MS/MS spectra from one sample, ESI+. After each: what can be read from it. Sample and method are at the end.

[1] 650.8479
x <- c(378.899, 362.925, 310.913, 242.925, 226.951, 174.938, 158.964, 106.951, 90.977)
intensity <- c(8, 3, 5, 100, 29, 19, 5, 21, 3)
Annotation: Reads as inorganic or metal-containing ion. Estimated probability 0.80. Eluted at 1.8 min.

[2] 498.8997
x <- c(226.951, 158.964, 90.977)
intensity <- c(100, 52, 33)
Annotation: Likely salt cluster ion: C7H3O10F6Na6+. Estimated probability 0.96. Eluted at 1.8 min.

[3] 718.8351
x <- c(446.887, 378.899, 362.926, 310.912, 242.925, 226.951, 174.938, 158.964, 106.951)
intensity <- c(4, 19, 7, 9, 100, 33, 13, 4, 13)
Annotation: Likely salt cluster ion: C10H10O20Na10K+. Estimated probability 0.83. Eluted at 1.8 min.

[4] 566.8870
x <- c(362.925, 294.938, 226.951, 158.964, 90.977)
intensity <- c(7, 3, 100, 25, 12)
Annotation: Reads as inorganic or metal-containing ion. Estimated probability 0.80. Eluted at 1.8 min.

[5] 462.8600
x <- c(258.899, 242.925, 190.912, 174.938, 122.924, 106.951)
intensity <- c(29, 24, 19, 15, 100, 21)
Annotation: Reads as inorganic or metal-containing ion. Estimated probability 0.80. Eluted at 1.8 min.

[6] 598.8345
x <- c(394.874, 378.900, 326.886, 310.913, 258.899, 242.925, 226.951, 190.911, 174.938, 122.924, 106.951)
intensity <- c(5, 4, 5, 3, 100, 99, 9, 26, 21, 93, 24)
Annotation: Reads as inorganic or metal-containing ion. Estimated probability 0.80. Eluted at 1.8 min.

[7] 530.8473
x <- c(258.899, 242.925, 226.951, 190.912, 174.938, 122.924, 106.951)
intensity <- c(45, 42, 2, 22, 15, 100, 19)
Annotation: Reads as inorganic or metal-containing ion. Estimated probability 0.80. Eluted at 1.8 min.

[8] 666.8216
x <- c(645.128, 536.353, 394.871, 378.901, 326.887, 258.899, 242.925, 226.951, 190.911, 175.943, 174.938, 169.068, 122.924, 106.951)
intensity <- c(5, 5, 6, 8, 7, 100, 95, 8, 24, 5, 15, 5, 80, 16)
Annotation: Reads as inorganic or metal-containing ion. Estimated probability 0.80. Eluted at 1.8 min.

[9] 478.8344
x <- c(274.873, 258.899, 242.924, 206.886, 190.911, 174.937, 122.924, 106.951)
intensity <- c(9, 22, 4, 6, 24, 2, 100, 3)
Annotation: Reads as inorganic or metal-containing ion. Estimated probability 0.80. Eluted at 1.8 min.

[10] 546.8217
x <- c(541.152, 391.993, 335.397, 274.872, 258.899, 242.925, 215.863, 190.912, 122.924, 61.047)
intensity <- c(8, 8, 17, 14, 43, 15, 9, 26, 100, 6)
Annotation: Reads as inorganic or metal-containing ion. Estimated probability 0.80. Eluted at 1.8 min.

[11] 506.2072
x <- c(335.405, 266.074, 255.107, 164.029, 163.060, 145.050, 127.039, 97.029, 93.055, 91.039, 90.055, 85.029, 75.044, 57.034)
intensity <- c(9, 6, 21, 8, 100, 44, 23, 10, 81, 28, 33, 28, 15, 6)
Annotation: Tentative composition C18H36NO15+. Estimated probability 0.83. Eluted at 1.8 min.
Peaks: 57.034: C3H5O+; 75.044: C3H7O2+; 85.029: C4H5O2+; 91.039: C3H7O3+; 93.055: C3H9O3+; 97.029: C5H5O2+; 127.039: C6H7O3+; 145.050: C6H9O4+; 163.060: C6H11O5+; 255.107: C9H19O8+

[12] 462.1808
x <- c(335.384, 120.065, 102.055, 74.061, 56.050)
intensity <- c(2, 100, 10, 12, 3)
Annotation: By mass alone: 120.065 C4H10NO3+, 102.055 C4H8NO2+, 74.061 C3H8NO+. Candidate ion formulas, none certain: C16H32NO14+ (score 0.76, explains 89%). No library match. Eluted at 1.9 min.

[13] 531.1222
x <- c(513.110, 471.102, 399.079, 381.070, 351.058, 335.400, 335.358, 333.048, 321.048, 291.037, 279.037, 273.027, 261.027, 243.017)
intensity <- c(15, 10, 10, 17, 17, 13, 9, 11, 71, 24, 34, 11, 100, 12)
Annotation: Mass differences fit H2O to 513.110, C6H12O6 to 351.058. Candidate ion formulas, none certain: C17H28N2O15P+ (score 0.17, explains 83%); C28H23N2O7S+ (score 0.10, explains 83%). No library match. Eluted at 1.9 min.

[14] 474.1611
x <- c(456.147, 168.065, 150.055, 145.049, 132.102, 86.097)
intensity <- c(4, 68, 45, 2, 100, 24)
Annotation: Tentative composition C20H28NO12+. This scan alone may not settle the call. Estimated probability 0.90. Eluted at 1.9 min.
Peaks: 150.055: C8H8NO2+; 168.065: C8H10NO3+

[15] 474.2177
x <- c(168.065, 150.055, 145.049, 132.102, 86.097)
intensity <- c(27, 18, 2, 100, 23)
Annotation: Candidate ion formulas, none certain: C18H36NO13+ (score 0.87, explains 96%). Under C18H36NO13+: fragment formulas: 168.065 C8H10NO3+, 150.055 C8H8NO2+. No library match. Eluted at 1.9 min.

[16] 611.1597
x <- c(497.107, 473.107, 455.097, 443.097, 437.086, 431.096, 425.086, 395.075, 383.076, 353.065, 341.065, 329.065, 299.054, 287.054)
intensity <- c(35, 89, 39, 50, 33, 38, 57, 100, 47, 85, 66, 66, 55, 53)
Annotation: Ion formula C27H31O16+; adduct and structure open. Estimated probability 1.00. Eluted at 2.0 min.
Peaks: 287.054: C15H11O6+; 299.054: C16H11O6+; 329.065: C17H13O7+; 341.065: C18H13O7+; 353.065: C19H13O7+; 383.076: C20H15O8+; 431.096: C21H19O10+ (loss of C6H12O6); 443.097: C22H19O10+ (loss of C5H12O6); 473.107: C23H21O11+ (loss of C4H10O5); 497.107: C25H21O11+ (loss of C2H10O5)

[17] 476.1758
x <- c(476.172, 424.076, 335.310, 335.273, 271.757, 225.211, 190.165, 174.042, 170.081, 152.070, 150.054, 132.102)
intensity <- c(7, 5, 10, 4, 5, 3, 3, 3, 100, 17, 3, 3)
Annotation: Tentative composition C20H30NO12+. This ion alone may not settle the call. Estimated probability 0.71. Eluted at 2.3 min.
Peaks: 152.070: C8H10NO2+; 170.081: C8H12NO3+; 476.172: C20H30NO12+ (precursor)

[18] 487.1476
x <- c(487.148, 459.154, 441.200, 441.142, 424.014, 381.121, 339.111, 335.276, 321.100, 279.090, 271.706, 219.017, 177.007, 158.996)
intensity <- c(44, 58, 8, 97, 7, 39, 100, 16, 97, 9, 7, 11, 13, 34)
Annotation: Mass differences fit CO to 459.154, CH2O2 to 441.142. Candidate ion formulas, none certain: C22H28KN2O8+ (score 0.15, explains 76%); C21H28ClN2O9+ (score 0.11, explains 76%). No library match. Eluted at 3.1 min.

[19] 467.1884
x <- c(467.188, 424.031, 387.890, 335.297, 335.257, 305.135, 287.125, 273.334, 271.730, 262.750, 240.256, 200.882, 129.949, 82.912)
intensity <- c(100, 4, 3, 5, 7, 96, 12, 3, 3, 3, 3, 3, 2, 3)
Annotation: Tentative composition C21H32NaO10+. Estimated probability 0.81. Eluted at 3.3 min.
Peaks: 287.125: C15H20NaO4+ (loss of C6H12O6); 305.135: C15H22NaO5+ (loss of C6H10O5); 467.188: C21H32NaO10+ (precursor)

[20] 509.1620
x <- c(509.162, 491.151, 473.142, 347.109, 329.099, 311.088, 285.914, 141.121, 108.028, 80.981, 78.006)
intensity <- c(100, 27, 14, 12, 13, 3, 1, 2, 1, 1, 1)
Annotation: Tentative composition C22H30NaO12+. Estimated probability 0.58. Eluted at 3.5 min.
Peaks: 311.088: C16H16NaO5+ (loss of C6H14O7); 329.099: C16H18NaO6+ (loss of C6H12O6); 347.109: C16H20NaO7+ (loss of C6H10O5); 491.151: C22H28NaO11+ (loss of H2O); 509.162: C22H30NaO12+ (precursor)

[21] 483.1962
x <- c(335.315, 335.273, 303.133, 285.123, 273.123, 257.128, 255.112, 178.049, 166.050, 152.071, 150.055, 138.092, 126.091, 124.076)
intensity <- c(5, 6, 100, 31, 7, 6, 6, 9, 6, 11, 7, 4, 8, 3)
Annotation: Tentative composition C22H31N2O10+. Estimated probability 0.77. Eluted at 3.5 min.
Peaks: 126.091: C7H12NO+; 138.092: C8H12NO+; 150.055: C8H8NO2+; 152.071: C8H10NO2+; 166.050: C8H8NO3+; 178.049: C9H8NO3+; 255.112: C15H15N2O2+; 257.128: C15H17N2O2+; 273.123: C15H17N2O3+; 285.123: C16H17N2O3+ (loss of C6H14O7); 303.133: C16H19N2O4+ (loss of C6H12O6)

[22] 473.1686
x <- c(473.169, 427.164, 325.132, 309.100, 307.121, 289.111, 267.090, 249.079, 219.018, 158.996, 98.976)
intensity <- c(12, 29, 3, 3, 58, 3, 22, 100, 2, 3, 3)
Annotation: Mass differences fit CH2O2 to 427.164. Candidate ion formulas, none certain: C22H30KN2O7+ (score 0.24, explains 90%). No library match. Eluted at 3.5 min.

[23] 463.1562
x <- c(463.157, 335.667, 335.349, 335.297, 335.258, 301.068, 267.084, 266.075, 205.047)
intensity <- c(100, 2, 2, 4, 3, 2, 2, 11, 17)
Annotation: Tentatively COc1cc(C(O)C(CO)Oc2c(OC)cc(C(O)C(O)CO)cc2OC)ccc1O (C21H28O10, [M+Na]+). This scan alone may not settle the call. Estimated probability 0.57. Eluted at 3.6 min.
Peaks: 205.047: C9H10NaO4+; 267.084: C11H16NaO6+ (loss of C10H12O4); 301.068: C14H14NaO6+ (loss of C7H14O4); 463.157: C21H28NaO10+ (precursor)
Chance of each structure for C21H28O10 [M+Na]+: COc1cc(C(O)C(CO)Oc2c(OC)cc(C(O)C(O)CO)cc2OC)ccc1O 0.57; something else 0.43

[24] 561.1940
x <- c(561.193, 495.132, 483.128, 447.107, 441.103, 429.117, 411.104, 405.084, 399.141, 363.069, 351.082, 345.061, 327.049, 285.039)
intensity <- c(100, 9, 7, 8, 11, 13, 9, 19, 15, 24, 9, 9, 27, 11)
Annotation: Ion C26H34NaO12+, likely [M+Na]+ of C26H34O12; structure open. Estimated probability 0.89. Eluted at 3.6 min.
Peaks: 285.039: C15H9O6+; 327.049: C15H12NaO7+; 345.061: C17H13O8+; 363.069: C15H16NaO9+ (loss of C11H18O3); 399.141: C20H24NaO7+ (loss of C6H10O5); 405.084: C19H17O10+ (loss of C7H17NaO2); 411.104: C20H20NaO8+ (loss of C6H14O4); 429.117: C20H22NaO9+ (loss of C6H12O3); 441.103: C19H21O12+ (loss of C7H13Na); 561.193: C26H34NaO12+ (precursor)

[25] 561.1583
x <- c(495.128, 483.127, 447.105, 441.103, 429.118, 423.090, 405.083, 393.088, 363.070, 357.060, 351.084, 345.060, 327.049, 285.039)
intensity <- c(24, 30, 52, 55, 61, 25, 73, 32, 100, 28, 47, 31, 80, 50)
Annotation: Ion C27H29O13+, likely [M+H]+ of C27H28O13; structure open. Estimated probability 0.77. Eluted at 3.6 min.
Peaks: 285.039: C15H9O6+; 327.049: C17H11O7+; 345.060: C17H13O8+; 357.060: C18H13O8+; 363.070: C17H15O9+ (loss of C10H14O4); 405.083: C19H17O10+ (loss of C8H12O3); 429.118: C22H21O9+ (loss of C5H8O4); 441.103: C19H21O12+ (loss of C8H8O); 483.127: C25H23O10+ (loss of C2H6O3); 495.128: C26H23O10+ (loss of CH6O3)

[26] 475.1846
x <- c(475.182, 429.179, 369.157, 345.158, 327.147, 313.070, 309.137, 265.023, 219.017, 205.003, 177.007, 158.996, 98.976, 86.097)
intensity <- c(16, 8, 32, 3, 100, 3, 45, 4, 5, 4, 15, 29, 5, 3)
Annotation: Tentative composition C25H28N2NaO6+. This ion alone may not settle the call. Estimated probability 0.71. Eluted at 3.7 min.
Peaks: 309.137: C20H18N2Na+ (loss of C5H10O6); 327.147: C20H20N2NaO+ (loss of C5H8O5); 369.157: C22H22N2NaO2+ (loss of C3H6O4); 429.179: C24H26N2NaO4+ (loss of CH2O2); 475.182: C25H28N2NaO6+ (precursor)

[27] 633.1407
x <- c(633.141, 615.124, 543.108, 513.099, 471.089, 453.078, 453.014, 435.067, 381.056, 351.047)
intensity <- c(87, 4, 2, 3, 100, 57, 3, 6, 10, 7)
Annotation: [M+Na]+ of C27H30O16; a weak lead is Lutonarin, O=c1cc(-c2ccc(O)c(O)c2)oc2cc(OC3OC(CO)C(O)C(O)C3O)c(C3OC(CO)C(O)C(O)C3O)c(O)c12 or something close to it. Class: Flavonoids. Estimated probability 0.53. Eluted at 3.7 min.
Peaks: 351.047: C17H12NaO7+; 435.067: C21H16NaO9+ (loss of C6H14O7); 453.078: C21H18NaO10+ (loss of C6H12O6); 471.089: C21H20NaO11+ (loss of C6H10O5); 633.141: C27H30NaO16+ (precursor)
Chance of each structure for C27H30O16 [M+Na]+: Lutonarin, O=c1cc(-c2ccc(O)c(O)c2)oc2cc(OC3OC(CO)C(O)C(O)C3O)c(C3OC(CO)C(O)C(O)C3O)c(O)c12 0.20; Meloside L, O=c1cc(-c2ccc(O)c(O)c2)oc2cc(O)c(C3OC(CO)C(O)C(O)C3OC3OC(CO)C(O)C(O)C3O)c(O)c12 0.06; 2''-O-Galactopyranosylorientin, O=c1cc(-c2ccc(O)c(O)c2)oc2c(C3OC(CO)C(O)C(O)C3OC3OC(CO)C(O)C(O)C3O)c(O)cc(O)c12 0.04; something else 0.70

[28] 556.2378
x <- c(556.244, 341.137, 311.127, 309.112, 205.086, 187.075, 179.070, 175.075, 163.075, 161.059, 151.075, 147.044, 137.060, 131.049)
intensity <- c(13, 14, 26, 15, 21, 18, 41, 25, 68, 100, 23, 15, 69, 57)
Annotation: [M+NH4]+ of C26H34O12; a weak lead is COc1cc(C(OC2OC(CO)C(O)C(O)C2O)C(CO)Oc2ccc(C=CCO)cc2OC)ccc1O or something close to it. Estimated probability 0.53. Eluted at 3.8 min.
Peaks: 131.049: C9H7O+; 137.060: C8H9O2+; 147.044: C9H7O2+; 151.075: C9H11O2+; 161.059: C10H9O2+; 163.075: C10H11O2+; 175.075: C11H11O2+; 179.070: C10H11O3+; 187.075: C12H11O2+; 205.086: C12H13O3+; 556.244: C26H38NO12+ (precursor)
Chance of each structure for C26H34O12 [M+NH4]+: Citrusin A, COc1cc(C=CCO)ccc1OC(CO)C(O)c1ccc(OC2OC(CO)C(O)C(O)C2O)c(OC)c1 0.30; COc1ccc(C(OC2OC(CO)C(O)C(O)C2O)C(CO)Oc2ccc(C=CCO)cc2OC)cc1O 0.13; COc1cc(C(OC2OC(CO)C(O)C(O)C2O)C(CO)Oc2ccc(C=CCO)cc2OC)ccc1O 0.11; COc1cc(C(O)C(CO)Oc2ccc(C=CCOC3OC(CO)C(O)C(O)C3O)cc2OC)ccc1O 0.07; COc1cc(C(O)C(COC2OC(CO)C(O)C(O)C2O)Oc2ccc(C=CCO)cc2OC)ccc1O 0.07; something else 0.32

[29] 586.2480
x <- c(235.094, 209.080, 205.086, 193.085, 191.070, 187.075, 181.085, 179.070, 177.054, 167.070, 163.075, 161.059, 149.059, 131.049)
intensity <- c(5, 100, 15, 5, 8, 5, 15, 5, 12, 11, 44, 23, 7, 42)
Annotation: [M+NH4]+ of C27H36O13; a weak lead is COc1cc(C=CCO)ccc1OC(CO)C(OC1OC(CO)C(O)C(O)C1O)c1cc(OC)c(O)c(OC)c1 or something close to it. Estimated probability 0.52. Eluted at 3.9 min.
Peaks: 131.049: C9H7O+; 149.059: C9H9O2+; 161.059: C10H9O2+; 163.075: C10H11O2+; 167.070: C9H11O3+; 177.054: C10H9O3+; 179.070: C10H11O3+; 181.085: C10H13O3+; 187.075: C12H11O2+; 191.070: C11H11O3+; 193.085: C11H13O3+; 205.086: C12H13O3+; 209.080: C11H13O4+
Chance of each structure for C27H36O13 [M+NH4]+: COc1cc(C=CCO)ccc1OC(CO)C(OC1OC(CO)C(O)C(O)C1O)c1cc(OC)c(O)c(OC)c1 0.15; COc1cc(C=CCO)ccc1OC(CO)C(O)c1cc(OC)c(OC2OC(CO)C(O)C(O)C2O)c(OC)c1 0.07; Guaiacylglycerol beta-sinapyl ether 7-O-glucoside, COc1cc(C(OC2OC(CO)C(O)C(O)C2O)C(CO)Oc2c(OC)cc(C=CCO)cc2OC)ccc1O 0.04; Citrusin B, COc1cc(C(O)C(CO)Oc2c(OC)cc(C=CCO)cc2OC)ccc1OC1OC(CO)C(O)C(O)C1O 0.03; something else 0.71

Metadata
Organism: Senna alexandrina
Mass spectrometer: Orbitrap Fusion
Setting: botanical garden, adult live plants
Material: leaf
Title: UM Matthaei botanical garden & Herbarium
Keywords: Plant peptides
